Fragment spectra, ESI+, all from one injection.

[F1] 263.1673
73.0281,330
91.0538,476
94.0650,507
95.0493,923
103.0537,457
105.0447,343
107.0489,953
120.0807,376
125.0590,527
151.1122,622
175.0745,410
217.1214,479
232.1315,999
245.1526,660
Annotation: Precursor loses H2O to 245.1526, C2H6O to 217.1214. Small ions: 73.0281 C3H5O2+. Elutes at 244 s.

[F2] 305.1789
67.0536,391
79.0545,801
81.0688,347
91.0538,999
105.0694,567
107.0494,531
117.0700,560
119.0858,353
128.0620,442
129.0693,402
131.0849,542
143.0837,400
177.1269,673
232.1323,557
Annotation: Tentative composition C18H25O4+. Confidence 0.79. Elutes at 246 s.
Assigned peaks: m/z 177.1269 C12H17O+ | m/z 131.0849 C10H11+ | m/z 129.0693 C10H9+ | m/z 128.0620 C10H8+• | m/z 119.0858 C9H11+ | m/z 117.0700 C9H9+ | m/z 107.0494 C7H7O+ | m/z 105.0694 C8H9+ | m/z 91.0538 C7H7+ | m/z 81.0688 C6H9+ | m/z 79.0545 C6H7+ | m/z 67.0536 C5H7+

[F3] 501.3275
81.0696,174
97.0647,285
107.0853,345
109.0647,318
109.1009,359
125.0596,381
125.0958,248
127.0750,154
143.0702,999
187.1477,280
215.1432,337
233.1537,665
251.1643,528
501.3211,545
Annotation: Tentative composition C30H45O6+. Confidence 0.83. Elutes at 247 s.
Assigned peaks: m/z 501.3211 precursor | m/z 251.1643 C15H23O3+ | m/z 233.1537 C15H21O2+ | m/z 215.1432 C15H19O+ | m/z 187.1477 C14H19+ | m/z 143.0702 C7H11O3+ | m/z 127.0750 C7H11O2+ | m/z 125.0958 C8H13O+ | m/z 125.0596 C7H9O2+ | m/z 109.1009 C8H13+ | m/z 109.0647 C7H9O+ | m/z 107.0853 C8H11+ | m/z 97.0647 C6H9O+ | m/z 81.0696 C6H9+

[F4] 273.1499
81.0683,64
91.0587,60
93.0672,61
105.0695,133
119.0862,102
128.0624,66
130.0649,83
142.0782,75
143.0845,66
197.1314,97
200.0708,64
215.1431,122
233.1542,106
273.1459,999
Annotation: Tentative composition C15H22NaO3+. This scan alone may not settle the call. Confidence 0.83. Elutes at 252 s.
Assigned peaks: m/z 273.1459 precursor | m/z 233.1542 C15H21O2+ | m/z 215.1431 C15H19O+ | m/z 197.1314 C15H17+ | m/z 143.0845 C11H11+ | m/z 142.0782 C11H10+• | m/z 128.0624 C10H8+• | m/z 119.0862 C9H11+ | m/z 105.0695 C8H9+

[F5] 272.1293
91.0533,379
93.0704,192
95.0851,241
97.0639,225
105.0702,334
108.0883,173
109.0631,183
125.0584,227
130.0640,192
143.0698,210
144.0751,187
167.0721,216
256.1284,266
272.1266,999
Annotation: Small ions: 105.0702 C8H9+, 95.0851 C7H11+, 93.0704 C7H9+. Elutes at 256 s.

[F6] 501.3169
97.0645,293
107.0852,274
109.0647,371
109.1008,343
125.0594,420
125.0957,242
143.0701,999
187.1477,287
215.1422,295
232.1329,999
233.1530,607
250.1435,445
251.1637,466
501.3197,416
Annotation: Small ions: 109.1008 C8H13+, 107.0852 C8H11+. Elutes at 257 s.

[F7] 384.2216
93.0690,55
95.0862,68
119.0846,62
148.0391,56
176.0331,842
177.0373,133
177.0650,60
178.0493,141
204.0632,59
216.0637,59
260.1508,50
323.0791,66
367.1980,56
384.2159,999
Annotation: C23H30NO4+; most likely C23H29NO4 as [M+H]+. No structure assigned. Confidence 0.81. Elutes at 260 s.
Assigned peaks: m/z 384.2159 precursor | m/z 216.0637 C12H10NO3+ | m/z 178.0493 C9H8NO3+ | m/z 176.0331 C9H6NO3+ | m/z 148.0391 C8H6NO2+ | m/z 119.0846 C9H11+ | m/z 95.0862 C7H11+ | m/z 93.0690 C7H9+

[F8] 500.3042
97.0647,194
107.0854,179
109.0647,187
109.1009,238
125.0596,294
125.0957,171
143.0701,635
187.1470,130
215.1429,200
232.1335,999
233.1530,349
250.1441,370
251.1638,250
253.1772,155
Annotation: Tentative composition C29H42NO6+. Confidence 0.57. Elutes at 261 s.
Assigned peaks: m/z 251.1638 C15H23O3+ | m/z 250.1441 C14H20NO3+ | m/z 233.1530 C15H21O2+ | m/z 232.1335 C14H18NO2+ | m/z 215.1429 C15H19O+ | m/z 187.1470 C14H19+ | m/z 143.0701 C7H11O3+ | m/z 125.0957 C8H13O+ | m/z 125.0596 C7H9O2+ | m/z 109.1009 C8H13+ | m/z 109.0647 C7H9O+ | m/z 107.0854 C8H11+ | m/z 97.0647 C6H9O+

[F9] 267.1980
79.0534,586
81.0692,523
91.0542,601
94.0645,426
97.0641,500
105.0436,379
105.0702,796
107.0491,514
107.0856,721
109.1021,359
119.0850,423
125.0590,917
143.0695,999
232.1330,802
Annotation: Tentative composition C16H27O3+. Confidence 0.83. Elutes at 262 s.
Assigned peaks: m/z 143.0695 C7H11O3+ | m/z 125.0590 C7H9O2+ | m/z 119.0850 C9H11+ | m/z 107.0856 C8H11+ | m/z 107.0491 C7H7O+ | m/z 105.0702 C8H9+ | m/z 97.0641 C6H9O+ | m/z 91.0542 C7H7+ | m/z 81.0692 C6H9+ | m/z 79.0534 C6H7+
Ranked candidates for C16H26O3 [M+H]+: Juvabione, COC(=O)C1=CCC(C(C)CC(=O)CC(C)C)CC1, p=0.20 | COC1C=CCCC=CCOCC(C)=CC(C)C1O, p=0.11 | Juvenile hormone II acid, CCC1(C)OC1CCC(C)=CCCC(C)=CC(=O)O, p=0.06 | something else, p=0.63

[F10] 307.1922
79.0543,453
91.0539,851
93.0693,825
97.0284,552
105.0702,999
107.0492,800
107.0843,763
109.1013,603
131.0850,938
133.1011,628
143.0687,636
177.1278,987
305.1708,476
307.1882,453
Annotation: Tentative composition C18H27O4+. Confidence 0.67. Elutes at 262 s.
Assigned peaks: m/z 307.1882 precursor | m/z 177.1278 C12H17O+ | m/z 131.0850 C10H11+ | m/z 109.1013 C8H13+ | m/z 107.0843 C8H11+ | m/z 107.0492 C7H7O+ | m/z 105.0702 C8H9+ | m/z 97.0284 C5H5O2+ | m/z 93.0693 C7H9+ | m/z 91.0539 C7H7+ | m/z 79.0543 C6H7+

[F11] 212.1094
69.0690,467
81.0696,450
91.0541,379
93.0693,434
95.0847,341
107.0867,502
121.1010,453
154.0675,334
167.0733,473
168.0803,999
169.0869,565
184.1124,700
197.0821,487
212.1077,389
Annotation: Tentative composition C14H14NO+. Elutes at 269 s.

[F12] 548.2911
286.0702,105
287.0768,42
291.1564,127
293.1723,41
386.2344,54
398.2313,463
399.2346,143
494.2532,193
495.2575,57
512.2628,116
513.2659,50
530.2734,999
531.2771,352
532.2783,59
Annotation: Precursor loses H2O to 530.2734, 2 H2O to 512.2628, 3 H2O to 494.2532. Elutes at 270 s.

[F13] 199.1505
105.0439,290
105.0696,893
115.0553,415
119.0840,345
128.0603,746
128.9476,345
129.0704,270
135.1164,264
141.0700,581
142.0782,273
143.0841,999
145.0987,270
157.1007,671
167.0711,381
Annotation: Precursor loses C3H6 to 157.1007. Small ions: 129.0704 C10H9+. Elutes at 273 s.

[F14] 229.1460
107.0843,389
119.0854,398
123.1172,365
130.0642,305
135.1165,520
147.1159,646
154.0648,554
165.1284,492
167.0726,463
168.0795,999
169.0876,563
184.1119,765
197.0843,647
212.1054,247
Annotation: Precursor loses CH2O2 + H2O to 165.1284. Small ions: 135.1165 C10H15+, 123.1172 C9H15+. Elutes at 275 s.

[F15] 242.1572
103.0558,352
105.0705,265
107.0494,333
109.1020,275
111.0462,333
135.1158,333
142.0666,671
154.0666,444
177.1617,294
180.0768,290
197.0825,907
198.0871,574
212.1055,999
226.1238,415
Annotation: Small ions: 135.1158 C10H15+, 109.1020 C8H13+. Elutes at 276 s.

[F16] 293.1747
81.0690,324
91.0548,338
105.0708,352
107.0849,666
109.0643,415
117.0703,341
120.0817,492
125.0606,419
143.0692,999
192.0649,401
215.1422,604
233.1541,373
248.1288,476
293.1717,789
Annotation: Small ions: 117.0703 C9H9+, 107.0849 C8H11+, 91.0548 C7H7+. Possible markers: 91.0548 (benzyl or tropylium). Elutes at 277 s.

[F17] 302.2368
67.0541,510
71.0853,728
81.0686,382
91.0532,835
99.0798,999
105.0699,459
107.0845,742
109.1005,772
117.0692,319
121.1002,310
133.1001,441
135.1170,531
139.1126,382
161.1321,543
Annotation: Small ions: 109.1005 C8H13+, 71.0853 C5H11+, 67.0541 C5H7+. Tentative formulas, best first: C16H32NO4+ 0.42. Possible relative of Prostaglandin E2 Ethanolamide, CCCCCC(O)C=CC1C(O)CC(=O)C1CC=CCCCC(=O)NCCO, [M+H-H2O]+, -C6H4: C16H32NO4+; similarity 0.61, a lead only. Elutes at 278 s.

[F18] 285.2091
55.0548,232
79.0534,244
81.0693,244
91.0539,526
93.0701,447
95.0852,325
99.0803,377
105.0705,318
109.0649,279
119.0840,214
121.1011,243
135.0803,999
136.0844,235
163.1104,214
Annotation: C16H29O4+; most likely C16H28O4 as [M+H]+. No structure assigned. Confidence 0.83. Elutes at 285 s.
Assigned peaks: m/z 135.0803 C9H11O+ | m/z 109.0649 C7H9O+ | m/z 105.0705 C8H9+ | m/z 99.0803 C6H11O+ | m/z 95.0852 C7H11+ | m/z 93.0701 C7H9+ | m/z 91.0539 C7H7+ | m/z 81.0693 C6H9+ | m/z 79.0534 C6H7+ | m/z 55.0548 C4H7+

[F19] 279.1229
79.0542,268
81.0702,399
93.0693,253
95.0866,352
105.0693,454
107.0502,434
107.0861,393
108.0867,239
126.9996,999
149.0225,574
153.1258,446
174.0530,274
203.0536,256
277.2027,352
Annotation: Tentative composition C13H20NaO5+. Confidence 0.61. Elutes at 286 s.
Assigned peaks: m/z 149.0225 C8H5O3+ | m/z 126.9996 C3H4NaO4+ | m/z 107.0861 C8H11+ | m/z 105.0693 C8H9+ | m/z 93.0693 C7H9+ | m/z 81.0702 C6H9+ | m/z 79.0542 C6H7+

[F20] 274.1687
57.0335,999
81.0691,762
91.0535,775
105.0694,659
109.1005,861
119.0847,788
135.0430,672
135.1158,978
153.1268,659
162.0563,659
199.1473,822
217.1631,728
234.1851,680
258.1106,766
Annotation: Small ions: 109.1005 C8H13+, 81.0691 C6H9+, 57.0335 C3H5O+. Tentative formulas, best first: C13H24NO5+ 0.30. Elutes at 287 s.

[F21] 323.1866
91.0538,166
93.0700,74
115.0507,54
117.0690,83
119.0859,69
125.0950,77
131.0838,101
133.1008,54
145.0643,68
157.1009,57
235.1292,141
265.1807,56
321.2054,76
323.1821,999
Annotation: Tentative composition C18H27O5+. Confidence 0.57. Elutes at 289 s.
Assigned peaks: m/z 323.1821 precursor | m/z 265.1807 C16H25O3+ | m/z 157.1009 C12H13+ | m/z 145.0643 C10H9O+ | m/z 125.0950 C8H13O+ | m/z 119.0859 C9H11+ | m/z 117.0690 C9H9+ | m/z 93.0700 C7H9+ | m/z 91.0538 C7H7+

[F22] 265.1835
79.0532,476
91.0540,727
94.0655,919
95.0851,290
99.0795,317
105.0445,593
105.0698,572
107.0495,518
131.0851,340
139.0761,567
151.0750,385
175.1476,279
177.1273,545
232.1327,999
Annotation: Ion formula C16H25O3+; adduct and structure open. Confidence 0.98. Elutes at 290 s.
Assigned peaks: m/z 177.1273 C12H17O+ | m/z 175.1476 C13H19+ | m/z 151.0750 C9H11O2+ | m/z 139.0761 C8H11O2+ | m/z 131.0851 C10H11+ | m/z 107.0495 C7H7O+ | m/z 105.0698 C8H9+ | m/z 99.0795 C6H11O+ | m/z 95.0851 C7H11+ | m/z 91.0540 C7H7+ | m/z 79.0532 C6H7+

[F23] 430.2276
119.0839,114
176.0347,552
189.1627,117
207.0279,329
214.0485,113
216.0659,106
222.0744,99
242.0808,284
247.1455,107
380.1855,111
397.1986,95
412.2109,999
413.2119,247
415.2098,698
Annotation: Tentative composition C24H32NO6+. Confidence 0.59. Elutes at 294 s.
Assigned peaks: m/z 412.2109 C24H30NO5+ | m/z 380.1855 C23H26NO4+ | m/z 242.0808 C14H12NO3+ | m/z 222.0744 C11H12NO4+ | m/z 216.0659 C12H10NO3+ | m/z 214.0485 C12H8NO3+ | m/z 207.0279 C10H7O5+ | m/z 189.1627 C14H21+ | m/z 176.0347 C9H6NO3+

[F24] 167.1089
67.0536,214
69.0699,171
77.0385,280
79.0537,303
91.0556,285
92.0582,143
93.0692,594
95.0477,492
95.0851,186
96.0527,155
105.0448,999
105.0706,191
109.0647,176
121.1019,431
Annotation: Ion formula C10H15O2+; adduct and structure open. Confidence 0.99. Elutes at 295 s.
Assigned peaks: m/z 109.0647 C7H9O+ | m/z 105.0706 C8H9+ | m/z 95.0851 C7H11+ | m/z 93.0692 C7H9+ | m/z 79.0537 C6H7+ | m/z 77.0385 C6H5+ | m/z 69.0699 C5H9+ | m/z 67.0536 C5H7+
Ranked candidates for C10H14O2 [M+H]+: Rotundifolone, CC(C)=C1CCC2(C)OC2C1=O, p=0.10 | Perillic acid, C=C(C)C1CC=C(C(=O)O)CC1, p=0.10 | Nepetalactone, CC1=COC(=O)C2C(C)CCC12, p=0.09 | Dolichodial, C=C(C=O)C1CCC(C)C1C=O, p=0.05 | Oxocamphor, CC1(C)C2CCC1(C=O)C(=O)C2, p=0.04 | something else, p=0.62

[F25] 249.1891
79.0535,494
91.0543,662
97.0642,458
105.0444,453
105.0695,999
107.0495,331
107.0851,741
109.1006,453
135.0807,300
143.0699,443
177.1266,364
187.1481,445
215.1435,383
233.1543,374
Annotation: Tentative composition C16H25O2+. This scan alone may not settle the call. Confidence 0.75. Elutes at 300 s.
Assigned peaks: m/z 233.1543 C15H21O2+ | m/z 215.1435 C15H19O+ | m/z 187.1481 C14H19+ | m/z 177.1266 C12H17O+ | m/z 135.0807 C9H11O+ | m/z 109.1006 C8H13+ | m/z 107.0851 C8H11+ | m/z 107.0495 C7H7O+ | m/z 105.0695 C8H9+ | m/z 97.0642 C6H9O+ | m/z 91.0543 C7H7+ | m/z 79.0535 C6H7+

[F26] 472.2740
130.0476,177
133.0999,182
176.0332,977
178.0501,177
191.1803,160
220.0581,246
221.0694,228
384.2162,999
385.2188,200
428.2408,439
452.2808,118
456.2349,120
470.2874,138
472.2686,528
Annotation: Tentative composition C27H38NO6+. Confidence 0.72. Elutes at 303 s.
Assigned peaks: m/z 472.2686 precursor | m/z 456.2349 C26H34NO6+ | m/z 428.2408 C25H34NO5+ | m/z 384.2162 C23H30NO4+ | m/z 191.1803 C14H23+ | m/z 178.0501 C9H8NO3+ | m/z 176.0332 C9H6NO3+

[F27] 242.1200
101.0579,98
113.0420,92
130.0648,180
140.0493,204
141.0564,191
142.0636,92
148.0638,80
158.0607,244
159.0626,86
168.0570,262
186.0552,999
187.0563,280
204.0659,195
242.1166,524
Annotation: C15H16NO2+; most likely C15H15NO2 as [M+H]+. No structure assigned. Confidence 0.75. Elutes at 306 s.
Assigned peaks: m/z 242.1166 precursor | m/z 186.0552 C11H8NO2+ | m/z 168.0570 C12H8O+• | m/z 158.0607 C10H8NO+ | m/z 141.0564 C10H7N+• | m/z 140.0493 C10H6N+ | m/z 130.0648 C9H8N+

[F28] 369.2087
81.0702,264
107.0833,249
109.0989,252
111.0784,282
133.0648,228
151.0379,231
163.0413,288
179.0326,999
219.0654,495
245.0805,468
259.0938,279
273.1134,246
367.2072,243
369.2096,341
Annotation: Ion formula C23H29O4+; adduct and structure open. Elutes at 308 s.

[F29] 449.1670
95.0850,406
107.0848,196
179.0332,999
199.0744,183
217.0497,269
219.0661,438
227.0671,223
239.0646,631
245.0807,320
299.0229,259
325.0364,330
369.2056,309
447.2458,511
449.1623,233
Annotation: Precursor loses SO3 to 369.2056. Small ions: 107.0848 C8H11+, 95.0850 C7H11+. Elutes at 308 s.

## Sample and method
Species: Stachybotrys
Instrument: Xevo G2 Q-Tof
Treatment: SAHA (HDAC inhibitor)
Title: Stachybotrys at
Tags: spirolactans
Accession: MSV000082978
